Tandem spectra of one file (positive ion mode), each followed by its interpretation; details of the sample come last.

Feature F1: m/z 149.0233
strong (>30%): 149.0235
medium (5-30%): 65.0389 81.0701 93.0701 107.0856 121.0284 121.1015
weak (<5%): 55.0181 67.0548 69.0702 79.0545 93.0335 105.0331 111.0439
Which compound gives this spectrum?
The ion is C8H5O3+. It comes off at 6.7 min.

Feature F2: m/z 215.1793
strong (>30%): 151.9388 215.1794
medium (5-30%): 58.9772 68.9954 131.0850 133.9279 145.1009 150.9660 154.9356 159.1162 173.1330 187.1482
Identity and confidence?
The ion is C16H23+. This scan alone may not settle the call. It comes off at 6.9 min.

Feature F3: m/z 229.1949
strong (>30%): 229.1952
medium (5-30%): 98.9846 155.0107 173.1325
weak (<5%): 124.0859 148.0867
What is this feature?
Best ion formula, uncertain: C17H25+. This scan alone may not settle the call. It comes off at 6.9 min.

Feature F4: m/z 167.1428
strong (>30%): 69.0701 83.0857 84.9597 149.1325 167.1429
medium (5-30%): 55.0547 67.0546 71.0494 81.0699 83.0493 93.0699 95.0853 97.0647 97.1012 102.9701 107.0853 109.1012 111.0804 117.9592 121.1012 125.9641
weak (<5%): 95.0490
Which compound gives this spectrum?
The ion is C11H19O+. It comes off at 7.0 min.
Peak formulas, by exact mass: 55.0547 = C4H7+; 67.0546 = C5H7+; 69.0701 = C5H9+; 71.0494 = C4H7O+; 81.0699 = C6H9+; 83.0493 = C5H7O+; 83.0857 = C6H11+; 93.0699 = C7H9+; 95.0490 = C6H7O+; 95.0853 = C7H11+; 97.0647 = C6H9O+; 97.1012 = C7H13+; 107.0853 = C8H11+; 109.1012 = C8H13+; 111.0804 = C7H11O+; 121.1012 = C9H13+; 149.1325 = C11H17+; 167.1429 = C11H19O+ (precursor)

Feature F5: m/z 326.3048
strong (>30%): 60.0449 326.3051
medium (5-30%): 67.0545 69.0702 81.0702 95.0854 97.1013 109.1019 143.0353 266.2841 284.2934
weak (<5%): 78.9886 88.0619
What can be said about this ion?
Probably Cer 20:0;O2, C20H41NO3, as [M+H-H2O]+. It comes off at 7.0 min.
Peak formulas, by exact mass: 60.0449 = C2H6NO+; 67.0545 = C5H7+; 69.0702 = C5H9+; 81.0702 = C6H9+; 95.0854 = C7H11+; 97.1013 = C7H13+; 109.1019 = C8H13+; 266.2841 = C18H36N+; 326.3051 = C20H40NO2+ (precursor)

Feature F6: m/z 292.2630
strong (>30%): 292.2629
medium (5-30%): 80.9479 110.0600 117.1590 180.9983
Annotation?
Ion C19H34NO+, likely [M+H]+ of C19H33NO; structure open. It comes off at 7.7 min.

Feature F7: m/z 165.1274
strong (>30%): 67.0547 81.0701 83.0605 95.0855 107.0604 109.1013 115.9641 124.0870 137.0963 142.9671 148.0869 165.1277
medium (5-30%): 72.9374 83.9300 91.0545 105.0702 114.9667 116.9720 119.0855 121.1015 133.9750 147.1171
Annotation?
Best ion formula, uncertain: C11H17O+. It comes off at 7.9 min.

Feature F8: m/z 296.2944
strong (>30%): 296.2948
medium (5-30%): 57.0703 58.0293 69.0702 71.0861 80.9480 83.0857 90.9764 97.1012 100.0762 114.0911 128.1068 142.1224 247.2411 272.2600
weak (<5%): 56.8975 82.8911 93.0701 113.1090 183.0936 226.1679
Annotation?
Ion C19H38NO+, likely [M+H]+ of C19H37NO; structure open. It comes off at 8.0 min.
Peak formulas, by exact mass: 57.0703 = C4H9+; 58.0293 = C2H4NO+; 69.0702 = C5H9+; 71.0861 = C5H11+; 83.0857 = C6H11+; 93.0701 = C7H9+; 97.1012 = C7H13+; 100.0762 = C5H10NO+; 114.0911 = C6H12NO+; 128.1068 = C7H14NO+; 142.1224 = C8H16NO+; 247.2411 = C18H31+; 296.2948 = C19H38NO+ (precursor)

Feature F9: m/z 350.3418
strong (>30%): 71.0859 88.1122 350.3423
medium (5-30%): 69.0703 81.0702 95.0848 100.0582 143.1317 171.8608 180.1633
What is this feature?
Likely amylamine-C18:2, CCCCCC=CCC=CCCCCCCCC(=O)NCCCCC or a close isomer (C23H43NO, [M+H]+). Class: Fatty Acyls. It comes off at 8.5 min.
Possible structures for C23H43NO [M+H]+ (probability): amylamine-C18:2, CCCCCC=CCC=CCCCCCCCC(=O)NCCCCC 0.35; not listed 0.65
Peak formulas, by exact mass: 69.0703 = C5H9+; 71.0859 = C5H11+; 81.0702 = C6H9+; 88.1122 = C5H14N+; 95.0848 = C7H11+; 350.3423 = C23H44NO+ (precursor)

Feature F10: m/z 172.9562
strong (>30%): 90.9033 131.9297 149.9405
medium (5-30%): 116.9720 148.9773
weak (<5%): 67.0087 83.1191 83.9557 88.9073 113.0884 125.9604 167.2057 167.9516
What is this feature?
Reads as inorganic or metal-containing ion. It comes off at 9.1 min.

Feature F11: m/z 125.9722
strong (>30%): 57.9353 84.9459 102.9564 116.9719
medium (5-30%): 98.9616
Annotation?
Reads as inorganic or metal-containing ion. It comes off at 9.8 min.

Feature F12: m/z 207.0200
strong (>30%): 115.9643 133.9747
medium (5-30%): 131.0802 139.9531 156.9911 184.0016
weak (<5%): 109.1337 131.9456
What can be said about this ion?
Reads as inorganic or metal-containing ion. This scan alone may not settle the call. It comes off at 10.1 min.

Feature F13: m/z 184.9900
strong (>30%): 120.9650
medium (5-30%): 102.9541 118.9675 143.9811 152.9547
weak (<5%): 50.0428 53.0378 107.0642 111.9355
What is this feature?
Reads as inorganic or metal-containing ion. It comes off at 10.8 min.

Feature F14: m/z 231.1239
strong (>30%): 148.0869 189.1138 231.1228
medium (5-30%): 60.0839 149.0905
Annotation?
Ion C12H15N4O+, likely [M+H]+ of C12H14N4O; structure open. It comes off at 11.7 min.
Possible structures for C12H14N4O [M+H]+ (probability): CNc1ncc(-c2cc(C)no2)c(C2CC2)n1 0.07; 4-(2-amino-4-methylbenzimidazol-1-yl)pyrrolidin-2-one, Cc1cccc2c1nc(N)n2C1CNC(=O)C1 0.04; 4-(2-amino-5-methylbenzimidazol-1-yl)pyrrolidin-2-one, Cc1ccc2c(c1)nc(N)n2C1CNC(=O)C1 0.04; not listed 0.85
Peak formulas, by exact mass: 148.0869 = C8H10N3+; 189.1138 = C10H13N4+; 231.1228 = C12H15N4O+ (precursor)

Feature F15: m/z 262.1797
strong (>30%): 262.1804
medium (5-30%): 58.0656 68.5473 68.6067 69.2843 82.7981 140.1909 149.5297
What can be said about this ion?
The ion is C16H24NO2+. This scan alone may not settle the call. It comes off at 11.8 min.

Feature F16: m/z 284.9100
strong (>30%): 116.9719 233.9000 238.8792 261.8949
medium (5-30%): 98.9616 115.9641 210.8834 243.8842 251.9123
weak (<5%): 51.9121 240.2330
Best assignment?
Reads as inorganic or metal-containing ion. It comes off at 11.9 min.

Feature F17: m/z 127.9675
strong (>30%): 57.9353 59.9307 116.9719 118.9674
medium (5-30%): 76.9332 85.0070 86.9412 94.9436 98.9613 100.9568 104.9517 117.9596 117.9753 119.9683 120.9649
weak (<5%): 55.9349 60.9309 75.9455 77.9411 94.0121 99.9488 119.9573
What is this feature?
Reads as inorganic or metal-containing ion. It comes off at 11.9 min.

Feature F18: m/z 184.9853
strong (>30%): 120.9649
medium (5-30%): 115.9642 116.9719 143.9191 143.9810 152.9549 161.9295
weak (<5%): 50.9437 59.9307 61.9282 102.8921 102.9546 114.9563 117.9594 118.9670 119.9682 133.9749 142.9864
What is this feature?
Reads as inorganic or metal-containing ion. It comes off at 11.9 min.

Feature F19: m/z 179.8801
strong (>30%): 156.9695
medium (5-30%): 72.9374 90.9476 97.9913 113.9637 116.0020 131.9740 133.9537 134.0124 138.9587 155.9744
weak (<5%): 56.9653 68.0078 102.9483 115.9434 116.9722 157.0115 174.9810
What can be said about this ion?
Reads as inorganic or metal-containing ion. It comes off at 12.2 min.

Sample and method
Species: Mus musculus
Acquired on: Q Exactive
Preparation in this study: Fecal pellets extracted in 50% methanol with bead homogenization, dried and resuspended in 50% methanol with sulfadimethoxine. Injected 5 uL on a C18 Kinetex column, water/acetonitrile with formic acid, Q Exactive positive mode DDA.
Time: day 48
Method: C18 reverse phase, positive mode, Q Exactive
Material: feces
Setting: chronic disruption of rhythms
Strain: C57BL/6N
Treatment: vehicle (borate-buffered saline)
Latitude and longitude as deposited: 40.10 N, 107.25 W
Social defeat: SD
Title: ONR Primary - Stool
Keywords: GNPS, stool, sleep, metabolomics
MassIVE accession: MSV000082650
